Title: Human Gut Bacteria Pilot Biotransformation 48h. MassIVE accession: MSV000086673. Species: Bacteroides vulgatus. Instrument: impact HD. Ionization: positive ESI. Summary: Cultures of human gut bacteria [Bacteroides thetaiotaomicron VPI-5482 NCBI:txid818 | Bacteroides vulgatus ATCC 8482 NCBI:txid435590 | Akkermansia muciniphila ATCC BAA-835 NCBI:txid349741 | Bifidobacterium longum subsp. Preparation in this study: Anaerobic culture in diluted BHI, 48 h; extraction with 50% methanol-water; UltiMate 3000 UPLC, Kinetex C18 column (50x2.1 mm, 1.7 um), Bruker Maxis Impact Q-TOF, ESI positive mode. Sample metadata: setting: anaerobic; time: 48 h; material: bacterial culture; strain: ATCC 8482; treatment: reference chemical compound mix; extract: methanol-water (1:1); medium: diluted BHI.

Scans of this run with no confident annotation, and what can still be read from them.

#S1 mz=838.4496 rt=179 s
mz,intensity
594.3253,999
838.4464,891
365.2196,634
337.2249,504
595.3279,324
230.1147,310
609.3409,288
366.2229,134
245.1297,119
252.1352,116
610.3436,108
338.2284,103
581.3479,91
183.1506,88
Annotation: Tentatively CCC(C)C(NC(=O)C1CCCN1C(=O)CNC(=O)C1CCCN1C(=O)C(Cc1ccccc1)NC(=O)C1CCCN1)C(=O)N1CCCC1C(=O)NC(CC(N)=O)C(=O)O or a related isomer (C41H59N9O10, [M+H]+). Class: Peptidomimetics. Estimated probability 0.52.
Annotated peaks: m/z 838.4464 C41H60N9O10+ (precursor); m/z 252.1352 C12H18N3O3+; m/z 245.1297 C14H17N2O2+; m/z 230.1147 C9H16N3O4+; m/z 183.1506 C10H19N2O+
Ranked candidates for C41H59N9O10 [M+H]+: CCC(C)C(NC(=O)C1CCCN1C(=O)CNC(=O)C1CCCN1C(=O)C(Cc1ccccc1)NC(=O)C1CCCN1)C(=O)N1CCCC1C(=O)NC(CC(N)=O)C(=O)O (52%); CC(C)CC(NC(=O)C1CCCN1C(=O)CNC(=O)C1CCCN1C(=O)C(Cc1ccccc1)NC(=O)C1CCCN1)C(=O)N1CCCC1C(=O)NC(CC(N)=O)C(=O)O (in silico) (5%); something else (43%)

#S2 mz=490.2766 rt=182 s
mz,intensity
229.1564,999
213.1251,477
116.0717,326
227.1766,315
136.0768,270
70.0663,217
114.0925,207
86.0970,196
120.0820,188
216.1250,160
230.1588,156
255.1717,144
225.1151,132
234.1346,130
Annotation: Low-mass fragments fit 136.0768 C8H10NO+, 120.0820 C8H10N+, 116.0717 C5H10NO2+, 114.0925 C6H12NO+, 86.0970 C5H12N+, 70.0663 C4H8N+. Often a marker: 136.0768 (tyrosine immonium), 120.0820 (phenylalanine immonium), 86.0970 (leucine or isoleucine immonium); isomers are possible.

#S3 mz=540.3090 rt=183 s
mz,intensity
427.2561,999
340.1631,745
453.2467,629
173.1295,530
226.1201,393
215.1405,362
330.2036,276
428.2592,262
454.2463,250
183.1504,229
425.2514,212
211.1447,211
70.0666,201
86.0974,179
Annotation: Low-mass fragments fit 173.1295 C8H17N2O2+, 86.0974 C5H12N+. Often a marker: 86.0974 (leucine or isoleucine immonium); isomers are possible.

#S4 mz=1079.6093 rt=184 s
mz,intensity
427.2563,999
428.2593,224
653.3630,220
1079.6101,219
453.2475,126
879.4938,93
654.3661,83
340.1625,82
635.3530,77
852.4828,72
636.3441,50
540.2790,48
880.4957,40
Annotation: Likely formula C49H82N12O15 ([M+H]+, ion C49H83N12O15+). Class: Polypeptides. A better scan would help confirm this. Estimated probability 0.89.
Ranked candidates for C49H82N12O15 [M+H]+: CCC(C)C(NC(=O)C(N)CC(N)=O)C(=O)N1CCCC1C(=O)N1CCCC1C(=O)NC(CC(C)C)C(=O)NC(C(=O)NC(CCC(N)=O)C(=O)NC(C(=O)N1CCCC1C(=O)NC(C(=O)O)C(C)C)C(C)O)C(C)O (28%); something else (72%)

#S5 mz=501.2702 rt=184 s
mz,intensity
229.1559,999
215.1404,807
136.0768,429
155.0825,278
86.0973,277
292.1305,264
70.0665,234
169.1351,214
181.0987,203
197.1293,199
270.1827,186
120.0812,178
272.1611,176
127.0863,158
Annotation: Tentative composition C21H37N6O8+. A better scan would help confirm this. Estimated probability 0.72.
Annotated peaks: m/z 292.1305 C14H18N3O4+; m/z 270.1827 C13H24N3O3+; m/z 229.1559 C11H21N2O3+; m/z 215.1404 C10H19N2O3+; m/z 197.1293 C10H17N2O2+; m/z 181.0987 C9H13N2O2+; m/z 169.1351 C9H17N2O+; m/z 155.0825 C7H11N2O2+; m/z 136.0768 C8H10NO+; m/z 120.0812 C8H10N+; m/z 86.0973 C5H12N+; m/z 70.0665 C4H8N+

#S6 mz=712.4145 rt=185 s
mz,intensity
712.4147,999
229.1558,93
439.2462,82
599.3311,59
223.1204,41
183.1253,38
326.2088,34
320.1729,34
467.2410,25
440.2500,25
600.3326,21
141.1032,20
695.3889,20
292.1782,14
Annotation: Tentative composition C35H54N9O7+. Estimated probability 0.64.
Annotated peaks: m/z 712.4147 C35H54N9O7+ (precursor); m/z 695.3889 C35H51N8O7+ (loss of NH3); m/z 599.3311 C29H43N8O6+; m/z 326.2088 C16H28N3O4+; m/z 229.1558 C11H21N2O3+; m/z 223.1204 C10H15N4O2+; m/z 183.1253 C8H15N4O+; m/z 141.1032 C7H13N2O+

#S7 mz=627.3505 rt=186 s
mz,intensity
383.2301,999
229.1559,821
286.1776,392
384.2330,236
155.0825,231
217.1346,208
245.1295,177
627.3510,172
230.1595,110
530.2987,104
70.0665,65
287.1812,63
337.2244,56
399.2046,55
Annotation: Likely Isoleucine, L-prolyl-phenylalanyl-prolylglycyl-prolyl-, CCC(C)C(NC(=O)C1CCCN1C(=O)CNC(=O)C1CCCN1C(=O)C(Cc1ccccc1)NC(=O)C1CCCN1)C(=O)O or a close isomer (C32H46N6O7, [M+H]+). Class: Polypeptides. Estimated probability 0.71.
Annotated peaks: m/z 627.3510 C32H47N6O7+ (precursor); m/z 530.2987 C27H40N5O6+ (loss of C5H7NO); m/z 399.2046 C21H27N4O4+; m/z 383.2301 C18H31N4O5+; m/z 286.1776 C13H24N3O4+; m/z 245.1295 C14H17N2O2+; m/z 229.1559 C11H21N2O3+; m/z 217.1346 C13H17N2O+; m/z 155.0825 C7H11N2O2+; m/z 70.0665 C4H8N+
Ranked candidates for C32H46N6O7 [M+H]+: Isoleucine, L-prolyl-phenylalanyl-prolylglycyl-prolyl-, CCC(C)C(NC(=O)C1CCCN1C(=O)CNC(=O)C1CCCN1C(=O)C(Cc1ccccc1)NC(=O)C1CCCN1)C(=O)O (71%); CC(C)CC(NC(=O)C1CCCN1C(=O)CNC(=O)C1CCCN1C(=O)C(Cc1ccccc1)NC(=O)C1CCCN1)C(=O)O (in silico) (3%); something else (26%)

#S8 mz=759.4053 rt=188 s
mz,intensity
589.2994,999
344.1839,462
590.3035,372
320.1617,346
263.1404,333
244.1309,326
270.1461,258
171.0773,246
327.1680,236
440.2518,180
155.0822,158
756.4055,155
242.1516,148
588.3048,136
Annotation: Likely formula C36H54N8O10 ([M+H]+, ion C36H55N8O10+). Estimated probability 0.76.
Annotated peaks: m/z 320.1617 C16H22N3O4+; m/z 270.1461 C12H20N3O4+; m/z 263.1404 C14H19N2O3+; m/z 242.1516 C11H20N3O3+; m/z 171.0773 C7H11N2O3+; m/z 155.0822 C7H11N2O2+

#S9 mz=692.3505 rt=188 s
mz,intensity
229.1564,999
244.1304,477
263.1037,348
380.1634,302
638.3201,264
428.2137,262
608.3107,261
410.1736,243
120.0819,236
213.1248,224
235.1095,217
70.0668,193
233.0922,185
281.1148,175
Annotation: Precursor loses 3 H2O to 638.3201. Low-mass fragments fit 120.0819 C8H10N+. Often a marker: 120.0819 (phenylalanine immonium); isomers are possible.

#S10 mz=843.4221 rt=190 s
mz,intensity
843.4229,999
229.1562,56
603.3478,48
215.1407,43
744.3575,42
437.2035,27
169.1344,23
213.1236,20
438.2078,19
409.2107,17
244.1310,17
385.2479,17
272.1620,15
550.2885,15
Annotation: Likely formula C38H60N8O12 ([M+Na]+, ion C38H60N8NaO12+). Another ion of the same compound would help confirm this. Estimated probability 0.75.
Annotated peaks: m/z 843.4229 C38H60N8NaO12+ (precursor); m/z 229.1562 C11H21N2O3+; m/z 215.1407 C10H19N2O3+; m/z 213.1236 C8H15N5O2+•; m/z 169.1344 C9H17N2O+

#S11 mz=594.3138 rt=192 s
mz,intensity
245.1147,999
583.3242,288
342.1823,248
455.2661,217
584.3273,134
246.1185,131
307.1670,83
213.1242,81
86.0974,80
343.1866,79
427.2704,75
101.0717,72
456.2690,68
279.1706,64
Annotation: Low-mass fragments fit 101.0717 C4H9N2O+, 86.0974 C5H12N+.

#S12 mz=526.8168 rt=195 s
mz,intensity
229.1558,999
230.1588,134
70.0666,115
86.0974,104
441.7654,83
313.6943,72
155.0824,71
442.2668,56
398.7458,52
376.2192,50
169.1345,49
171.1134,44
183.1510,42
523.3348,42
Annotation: Low-mass fragments fit 155.0824 C7H11N2O2+, 86.0974 C5H12N+.

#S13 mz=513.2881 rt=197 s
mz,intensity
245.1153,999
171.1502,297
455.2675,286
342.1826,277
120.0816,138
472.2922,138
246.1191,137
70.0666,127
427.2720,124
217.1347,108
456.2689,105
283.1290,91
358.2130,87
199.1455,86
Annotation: Low-mass fragments fit 171.1502 C9H19N2O+, 120.0816 C8H10N+.

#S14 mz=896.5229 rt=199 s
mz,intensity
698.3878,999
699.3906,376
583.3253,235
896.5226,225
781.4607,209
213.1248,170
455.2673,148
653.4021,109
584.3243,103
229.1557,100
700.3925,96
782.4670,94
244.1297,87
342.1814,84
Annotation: Tentative composition C45H70N9O10+. Estimated probability 0.56.
Annotated peaks: m/z 896.5226 C45H70N9O10+ (precursor); m/z 698.3878 C30H52N9O10+; m/z 342.1814 C15H20N9O+; m/z 229.1557 C11H21N2O3+; m/z 213.1248 C10H17N2O3+

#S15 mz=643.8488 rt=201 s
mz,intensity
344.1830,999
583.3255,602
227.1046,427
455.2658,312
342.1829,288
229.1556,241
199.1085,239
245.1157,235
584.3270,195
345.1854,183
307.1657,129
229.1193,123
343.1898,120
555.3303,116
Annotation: No confident match or formula.

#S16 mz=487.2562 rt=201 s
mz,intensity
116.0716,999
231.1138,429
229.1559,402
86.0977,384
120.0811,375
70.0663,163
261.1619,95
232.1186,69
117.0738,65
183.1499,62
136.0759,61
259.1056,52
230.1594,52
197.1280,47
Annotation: Likely formula C25H34N4O6 ([M+H]+, ion C25H35N4O6+). Class: Polypeptides. Estimated probability 0.87.
Annotated peaks: m/z 261.1619 C15H21N2O2+; m/z 259.1056 C9H15N4O5+; m/z 231.1138 C13H15N2O2+; m/z 229.1559 C11H21N2O3+; m/z 183.1499 C10H19N2O+; m/z 136.0759 C8H10NO+; m/z 120.0811 C8H10N+; m/z 116.0716 C5H10NO2+; m/z 86.0977 C5H12N+; m/z 70.0663 C4H8N+
Ranked candidates for C25H34N4O6 [M+H]+: CC(C)CC(NC(=O)C(Cc1ccccc1)NC(=O)C1CCC(=O)N1)C(=O)N1CCCC1C(=O)O (in silico) (9%); CCC(C)C(NC(=O)C(Cc1ccccc1)NC(=O)C1CCC(=O)N1)C(=O)N1CCCC1C(=O)O (in silico) (5%); something else (86%)

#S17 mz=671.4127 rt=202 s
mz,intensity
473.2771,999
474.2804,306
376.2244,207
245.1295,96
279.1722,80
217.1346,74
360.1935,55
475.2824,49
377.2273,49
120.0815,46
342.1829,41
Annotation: Tentatively CC(C)CC(NC(=O)C(Cc1ccccc1)NC(=O)C1CCCN1C(=O)C1CCCN1C(=O)C(NC(=O)C(N)C(C)C)C(C)C)C(=O)O or a related isomer (C35H54N6O7, [M+H]+). Class: Polypeptides. Estimated probability 0.58.
Annotated peaks: m/z 473.2771 C25H37N4O5+; m/z 376.2244 C20H30N3O4+; m/z 360.1935 C19H26N3O4+; m/z 342.1829 C19H24N3O3+; m/z 279.1722 C15H23N2O3+; m/z 245.1295 C14H17N2O2+; m/z 217.1346 C13H17N2O+; m/z 120.0815 C8H10N+
Ranked candidates for C35H54N6O7 [M+H]+: CC(C)CC(NC(=O)C(Cc1ccccc1)NC(=O)C1CCCN1C(=O)C1CCCN1C(=O)C(NC(=O)C(N)C(C)C)C(C)C)C(=O)O (58%); CCC(C)C(NC(=O)C(Cc1ccccc1)NC(=O)C1CCCN1C(=O)C1CCCN1C(=O)C(NC(=O)C(N)C(C)C)C(C)C)C(=O)O (in silico) (5%); something else (37%)

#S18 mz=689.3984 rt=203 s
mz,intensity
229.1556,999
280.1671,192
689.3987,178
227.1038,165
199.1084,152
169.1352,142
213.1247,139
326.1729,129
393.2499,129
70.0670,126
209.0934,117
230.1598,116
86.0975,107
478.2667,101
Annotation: Low-mass fragments fit 169.1352 C9H17N2O+, 86.0975 C5H12N+.

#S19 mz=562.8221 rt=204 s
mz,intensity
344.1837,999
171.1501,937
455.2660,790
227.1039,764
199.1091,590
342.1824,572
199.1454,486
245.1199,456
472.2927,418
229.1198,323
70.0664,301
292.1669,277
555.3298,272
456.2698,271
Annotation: Low-mass fragments fit 171.1501 C9H19N2O+.

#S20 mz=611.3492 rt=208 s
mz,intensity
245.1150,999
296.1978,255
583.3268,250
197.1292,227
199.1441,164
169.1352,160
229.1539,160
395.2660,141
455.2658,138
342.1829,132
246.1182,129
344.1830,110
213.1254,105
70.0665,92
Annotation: Low-mass fragments fit 169.1352 C9H17N2O+.

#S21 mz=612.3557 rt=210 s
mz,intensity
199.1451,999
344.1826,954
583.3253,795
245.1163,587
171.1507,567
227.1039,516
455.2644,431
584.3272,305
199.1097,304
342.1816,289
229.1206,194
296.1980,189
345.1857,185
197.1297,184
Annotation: Low-mass fragments fit 171.1507 C9H19N2O+.

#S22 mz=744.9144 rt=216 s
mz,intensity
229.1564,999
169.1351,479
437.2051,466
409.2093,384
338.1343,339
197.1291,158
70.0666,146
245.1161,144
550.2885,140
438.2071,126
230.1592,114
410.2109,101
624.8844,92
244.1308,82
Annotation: Low-mass fragments fit 169.1351 C9H17N2O+.

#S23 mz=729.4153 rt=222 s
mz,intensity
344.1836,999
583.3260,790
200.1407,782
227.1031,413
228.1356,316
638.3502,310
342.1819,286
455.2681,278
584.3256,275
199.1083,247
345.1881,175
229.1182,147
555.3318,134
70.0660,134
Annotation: Low-mass fragments fit 70.0660 C4H8N+.

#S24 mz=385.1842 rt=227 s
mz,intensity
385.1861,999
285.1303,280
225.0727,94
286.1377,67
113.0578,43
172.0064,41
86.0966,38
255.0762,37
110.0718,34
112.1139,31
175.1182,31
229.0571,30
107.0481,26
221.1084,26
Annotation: Low-mass fragments fit 110.0718 C5H8N3+, 86.0966 C5H12N+.

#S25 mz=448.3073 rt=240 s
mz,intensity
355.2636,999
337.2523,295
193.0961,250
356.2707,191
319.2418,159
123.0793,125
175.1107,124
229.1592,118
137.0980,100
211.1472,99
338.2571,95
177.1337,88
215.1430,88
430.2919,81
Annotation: Ion formula C26H42NO5+; adduct and structure open. A better scan would help confirm this.

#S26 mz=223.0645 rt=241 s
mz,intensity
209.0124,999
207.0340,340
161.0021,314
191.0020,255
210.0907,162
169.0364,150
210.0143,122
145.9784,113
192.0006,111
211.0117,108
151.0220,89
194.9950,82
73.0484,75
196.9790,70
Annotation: Reads as iron adduct ion (FeC8H18NONa+). A better scan would help confirm this. Estimated probability 0.76.

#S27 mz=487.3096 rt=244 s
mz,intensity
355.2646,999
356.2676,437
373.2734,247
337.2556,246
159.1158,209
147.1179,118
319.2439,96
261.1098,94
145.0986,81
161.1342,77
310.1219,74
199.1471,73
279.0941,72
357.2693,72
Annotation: Low-mass fragments fit 147.1179 C11H15+.

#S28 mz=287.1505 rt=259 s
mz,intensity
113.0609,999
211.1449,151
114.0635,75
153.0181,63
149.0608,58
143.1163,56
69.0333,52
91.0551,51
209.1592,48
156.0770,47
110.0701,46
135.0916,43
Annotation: Formula candidates: C14H23O6+, score 0.54; C15H19N4O2+, score 0.17. If right, neutral C14H22O6, [M+H]+. Assuming C14H23O6+: assigned ions: 149.0608 C9H9O2+, 113.0609 C6H9O2+, 91.0551 C7H7+, 69.0333 C4H5O+.

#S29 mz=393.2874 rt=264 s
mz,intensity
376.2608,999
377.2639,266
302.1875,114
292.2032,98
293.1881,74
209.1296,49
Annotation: Tentatively CC(C)(C)C(=O)Nc1cc(NC(=O)C(C)(C)C)cc(NC(=O)C(C)(C)C)c1 (C21H33N3O3, [M+NH4]+). Estimated probability 0.67.
Annotated peaks: m/z 376.2608 C21H34N3O3+ (loss of NH3); m/z 293.1881 C16H25N2O3+; m/z 292.2032 C16H26N3O2+; m/z 209.1296 C11H17N2O2+
Ranked candidates for C21H33N3O3 [M+NH4]+: CC(C)(C)C(=O)Nc1cc(NC(=O)C(C)(C)C)cc(NC(=O)C(C)(C)C)c1 (67%); N-[3,5-bis(2-methylbutanoylamino)phenyl]-2-methylbutanamide, CCC(C)C(=O)Nc1cc(NC(=O)C(C)CC)cc(NC(=O)C(C)CC)c1 (5%); something else (28%)
